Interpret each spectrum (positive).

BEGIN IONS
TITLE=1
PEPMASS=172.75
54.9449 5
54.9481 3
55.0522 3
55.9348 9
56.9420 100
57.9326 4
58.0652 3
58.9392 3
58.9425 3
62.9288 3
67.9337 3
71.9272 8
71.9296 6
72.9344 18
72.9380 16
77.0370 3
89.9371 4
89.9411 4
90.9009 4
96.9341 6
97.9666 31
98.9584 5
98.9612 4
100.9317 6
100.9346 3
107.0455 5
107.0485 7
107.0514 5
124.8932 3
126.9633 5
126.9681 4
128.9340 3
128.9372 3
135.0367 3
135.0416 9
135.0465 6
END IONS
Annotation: Reads as inorganic or metal-containing ion. It comes off at 0.1 min.

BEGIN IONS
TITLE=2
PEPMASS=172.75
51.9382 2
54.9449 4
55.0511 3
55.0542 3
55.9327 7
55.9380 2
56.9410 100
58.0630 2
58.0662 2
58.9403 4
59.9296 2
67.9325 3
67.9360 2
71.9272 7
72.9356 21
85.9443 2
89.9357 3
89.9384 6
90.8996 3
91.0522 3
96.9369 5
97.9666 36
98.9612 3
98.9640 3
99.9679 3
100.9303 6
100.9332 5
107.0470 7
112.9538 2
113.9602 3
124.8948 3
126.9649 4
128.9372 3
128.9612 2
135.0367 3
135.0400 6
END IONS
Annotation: Reads as inorganic or metal-containing ion. It comes off at 0.1 min.

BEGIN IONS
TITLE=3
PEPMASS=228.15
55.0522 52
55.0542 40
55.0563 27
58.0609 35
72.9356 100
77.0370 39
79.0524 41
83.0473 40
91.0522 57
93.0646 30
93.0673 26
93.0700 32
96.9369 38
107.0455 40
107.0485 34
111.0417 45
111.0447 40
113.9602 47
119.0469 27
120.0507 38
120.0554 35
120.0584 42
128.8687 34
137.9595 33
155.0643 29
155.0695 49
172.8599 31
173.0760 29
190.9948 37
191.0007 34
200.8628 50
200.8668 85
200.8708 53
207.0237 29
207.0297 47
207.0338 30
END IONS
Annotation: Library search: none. No formula scored well. Low-mass fragments fit 120.0554 C6H6N3+, 93.0700 C7H9+, 55.0542 C4H7+. It comes off at 0.1 min.

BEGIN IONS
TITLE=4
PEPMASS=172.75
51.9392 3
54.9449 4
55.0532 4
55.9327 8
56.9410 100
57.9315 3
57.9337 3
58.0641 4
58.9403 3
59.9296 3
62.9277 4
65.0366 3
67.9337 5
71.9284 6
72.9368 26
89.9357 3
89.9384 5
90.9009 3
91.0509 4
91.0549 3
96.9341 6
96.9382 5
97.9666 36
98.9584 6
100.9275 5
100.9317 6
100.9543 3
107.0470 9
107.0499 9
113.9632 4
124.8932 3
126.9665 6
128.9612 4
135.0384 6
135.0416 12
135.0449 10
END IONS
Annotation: Reads as inorganic or metal-containing ion. It comes off at 0.1 min.

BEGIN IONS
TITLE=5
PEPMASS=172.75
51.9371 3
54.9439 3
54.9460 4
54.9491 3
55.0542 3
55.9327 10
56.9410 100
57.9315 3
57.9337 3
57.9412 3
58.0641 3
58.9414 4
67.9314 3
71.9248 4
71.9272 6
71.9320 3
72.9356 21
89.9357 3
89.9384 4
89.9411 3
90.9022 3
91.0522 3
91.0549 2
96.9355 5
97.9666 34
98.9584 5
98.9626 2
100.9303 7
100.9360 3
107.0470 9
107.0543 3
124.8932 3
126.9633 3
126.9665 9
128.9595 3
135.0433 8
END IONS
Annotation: Reads as inorganic or metal-containing ion. It comes off at 0.1 min.

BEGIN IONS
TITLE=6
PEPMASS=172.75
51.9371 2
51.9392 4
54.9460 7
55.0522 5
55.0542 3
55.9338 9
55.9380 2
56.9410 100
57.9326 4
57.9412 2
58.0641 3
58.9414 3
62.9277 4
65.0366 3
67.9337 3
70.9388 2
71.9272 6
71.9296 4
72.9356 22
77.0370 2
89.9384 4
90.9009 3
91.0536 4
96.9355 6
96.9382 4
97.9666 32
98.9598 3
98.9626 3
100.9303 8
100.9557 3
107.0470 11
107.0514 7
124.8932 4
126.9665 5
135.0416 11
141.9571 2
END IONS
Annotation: Reads as inorganic or metal-containing ion. It comes off at 0.2 min.

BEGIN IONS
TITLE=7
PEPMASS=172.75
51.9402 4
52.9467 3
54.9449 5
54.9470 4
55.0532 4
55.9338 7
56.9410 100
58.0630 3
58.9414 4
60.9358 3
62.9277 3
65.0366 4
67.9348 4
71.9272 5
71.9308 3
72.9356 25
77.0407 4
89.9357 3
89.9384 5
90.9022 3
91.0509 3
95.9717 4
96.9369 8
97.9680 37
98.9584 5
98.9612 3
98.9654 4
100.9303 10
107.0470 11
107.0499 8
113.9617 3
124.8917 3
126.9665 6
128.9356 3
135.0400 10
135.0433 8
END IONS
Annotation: Reads as inorganic or metal-containing ion. It comes off at 0.2 min.

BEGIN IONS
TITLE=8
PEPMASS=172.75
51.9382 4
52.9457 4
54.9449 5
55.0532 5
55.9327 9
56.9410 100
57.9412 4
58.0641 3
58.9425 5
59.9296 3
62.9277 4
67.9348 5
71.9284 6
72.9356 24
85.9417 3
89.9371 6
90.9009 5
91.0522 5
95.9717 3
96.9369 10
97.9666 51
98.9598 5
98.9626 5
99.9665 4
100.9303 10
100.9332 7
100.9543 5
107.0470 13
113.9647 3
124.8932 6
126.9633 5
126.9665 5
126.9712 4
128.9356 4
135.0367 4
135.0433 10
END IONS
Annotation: Reads as inorganic or metal-containing ion. It comes off at 0.2 min.

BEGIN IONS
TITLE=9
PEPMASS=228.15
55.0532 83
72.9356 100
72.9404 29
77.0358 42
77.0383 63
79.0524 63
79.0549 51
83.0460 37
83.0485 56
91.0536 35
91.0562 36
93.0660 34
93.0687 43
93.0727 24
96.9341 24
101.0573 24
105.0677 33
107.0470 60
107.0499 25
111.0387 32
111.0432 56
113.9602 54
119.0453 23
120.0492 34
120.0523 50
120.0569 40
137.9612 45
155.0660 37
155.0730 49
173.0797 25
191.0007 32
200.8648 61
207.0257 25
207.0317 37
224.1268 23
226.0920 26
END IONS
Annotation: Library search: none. No formula scored well. Low-mass fragments fit 77.0383 C6H5+. It comes off at 0.2 min.

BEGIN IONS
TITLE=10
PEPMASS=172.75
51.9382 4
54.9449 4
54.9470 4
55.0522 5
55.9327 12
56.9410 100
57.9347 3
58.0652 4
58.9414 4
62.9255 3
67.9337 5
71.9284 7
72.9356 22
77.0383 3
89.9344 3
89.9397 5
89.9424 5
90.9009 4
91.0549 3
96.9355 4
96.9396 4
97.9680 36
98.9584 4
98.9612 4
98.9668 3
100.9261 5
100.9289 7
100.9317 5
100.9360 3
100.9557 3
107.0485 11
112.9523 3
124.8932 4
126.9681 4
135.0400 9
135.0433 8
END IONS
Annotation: Reads as inorganic or metal-containing ion. It comes off at 0.2 min.

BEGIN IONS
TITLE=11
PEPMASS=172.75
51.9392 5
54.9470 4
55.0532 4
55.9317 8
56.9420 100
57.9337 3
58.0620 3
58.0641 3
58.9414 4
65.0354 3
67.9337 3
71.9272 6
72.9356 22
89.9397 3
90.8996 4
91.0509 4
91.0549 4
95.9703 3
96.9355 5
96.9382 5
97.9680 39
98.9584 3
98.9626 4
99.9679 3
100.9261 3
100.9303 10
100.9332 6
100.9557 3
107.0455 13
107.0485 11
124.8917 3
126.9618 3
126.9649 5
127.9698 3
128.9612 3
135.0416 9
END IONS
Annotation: Reads as inorganic or metal-containing ion. It comes off at 0.2 min.

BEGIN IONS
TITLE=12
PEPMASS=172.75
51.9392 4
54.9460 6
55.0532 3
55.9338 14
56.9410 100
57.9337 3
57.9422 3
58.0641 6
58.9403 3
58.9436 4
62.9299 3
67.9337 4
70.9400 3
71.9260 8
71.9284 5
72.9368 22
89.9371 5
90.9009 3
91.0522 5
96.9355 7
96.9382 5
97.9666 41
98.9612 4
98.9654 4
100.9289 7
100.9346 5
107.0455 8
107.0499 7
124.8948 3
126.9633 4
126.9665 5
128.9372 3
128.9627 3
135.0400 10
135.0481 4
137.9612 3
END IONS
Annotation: Reads as inorganic or metal-containing ion. It comes off at 0.2 min.

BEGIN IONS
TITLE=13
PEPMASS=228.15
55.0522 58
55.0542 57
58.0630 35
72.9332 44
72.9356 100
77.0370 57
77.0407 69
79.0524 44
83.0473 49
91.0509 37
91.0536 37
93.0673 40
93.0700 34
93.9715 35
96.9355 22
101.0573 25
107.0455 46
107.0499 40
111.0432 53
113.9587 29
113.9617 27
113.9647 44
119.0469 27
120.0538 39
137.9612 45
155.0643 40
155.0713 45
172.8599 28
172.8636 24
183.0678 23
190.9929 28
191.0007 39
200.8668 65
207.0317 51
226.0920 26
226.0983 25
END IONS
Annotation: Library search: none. No formula scored well. Low-mass fragments fit 93.0700 C7H9+, 55.0542 C4H7+. It comes off at 0.2 min.

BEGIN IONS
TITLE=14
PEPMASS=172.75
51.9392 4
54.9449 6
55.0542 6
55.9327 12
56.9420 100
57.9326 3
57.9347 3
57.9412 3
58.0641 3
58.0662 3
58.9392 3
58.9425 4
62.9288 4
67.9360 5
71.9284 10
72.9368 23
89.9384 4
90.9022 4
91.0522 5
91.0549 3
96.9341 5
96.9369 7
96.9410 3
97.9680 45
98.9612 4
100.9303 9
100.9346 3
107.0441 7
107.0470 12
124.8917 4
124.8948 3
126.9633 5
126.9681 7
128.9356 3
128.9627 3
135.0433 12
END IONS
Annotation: Reads as inorganic or metal-containing ion. It comes off at 0.2 min.

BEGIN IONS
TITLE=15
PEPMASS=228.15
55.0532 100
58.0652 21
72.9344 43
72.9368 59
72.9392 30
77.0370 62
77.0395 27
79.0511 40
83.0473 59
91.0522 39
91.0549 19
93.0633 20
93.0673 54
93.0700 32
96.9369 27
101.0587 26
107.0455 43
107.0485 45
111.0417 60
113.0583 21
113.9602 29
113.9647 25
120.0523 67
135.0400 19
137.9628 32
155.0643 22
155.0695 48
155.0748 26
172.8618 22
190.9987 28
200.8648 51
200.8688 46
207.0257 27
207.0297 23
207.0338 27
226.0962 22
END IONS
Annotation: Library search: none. No formula scored well. Low-mass fragments fit 93.0700 C7H9+, 58.0652 C3H8N+. It comes off at 0.2 min.

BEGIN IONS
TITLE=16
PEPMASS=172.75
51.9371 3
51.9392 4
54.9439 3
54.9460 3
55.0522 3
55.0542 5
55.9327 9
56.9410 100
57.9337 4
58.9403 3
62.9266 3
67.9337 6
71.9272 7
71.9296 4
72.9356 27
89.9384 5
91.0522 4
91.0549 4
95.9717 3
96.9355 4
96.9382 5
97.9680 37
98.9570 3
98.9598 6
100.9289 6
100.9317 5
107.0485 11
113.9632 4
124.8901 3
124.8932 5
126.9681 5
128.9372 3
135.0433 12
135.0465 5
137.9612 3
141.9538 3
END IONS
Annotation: Reads as inorganic or metal-containing ion. It comes off at 0.2 min.

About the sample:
Source given for the study: Water
Study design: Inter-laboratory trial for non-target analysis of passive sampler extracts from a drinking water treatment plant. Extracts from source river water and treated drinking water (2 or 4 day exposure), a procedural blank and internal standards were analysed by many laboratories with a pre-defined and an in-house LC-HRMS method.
Method: in-house method, reversed-phase LC-HRMS
Material: drinking water passive sampler extract
Keywords: Network
